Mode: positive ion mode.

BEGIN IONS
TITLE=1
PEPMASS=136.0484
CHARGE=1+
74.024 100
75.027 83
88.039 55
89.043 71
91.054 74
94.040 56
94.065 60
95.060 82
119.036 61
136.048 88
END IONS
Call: Ion formula probably C4H7N3NaO+. Another ion of the same compound would help confirm this. Retention 0.3 min.

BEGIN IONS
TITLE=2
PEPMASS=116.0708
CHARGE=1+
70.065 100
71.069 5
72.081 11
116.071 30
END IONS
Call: [M+H]+ of C5H9NO2; a weak lead is Proline, O=C(O)C1CCCN1 or something close to it. (p = 0.52). Retention 0.3 min.
Candidates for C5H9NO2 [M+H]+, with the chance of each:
Proline, O=C(O)C1CCCN1, p=0.44
other, p=0.56
Peaks:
70.065 C4H8N+
72.081 C4H10N+
116.071 C5H10NO2+ (precursor)

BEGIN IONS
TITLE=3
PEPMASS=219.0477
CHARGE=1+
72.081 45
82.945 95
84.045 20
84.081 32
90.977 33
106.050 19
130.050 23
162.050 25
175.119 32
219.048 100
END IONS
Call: Small ions: 84.045 C4H6NO+. Often a marker: 84.045 (glutamate or glutamine fragment); isomers are possible. Formula: undetermined. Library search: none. Retention 0.3 min.

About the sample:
Source: Mus musculus
MS platform: Q Exactive
Run details: material: feces; treatment: mono-colonized with Fusicatenibacter saccharivorans
Data set: Mono-Colonized GF Reporter Mice
Tags: Germ-free, Mouse
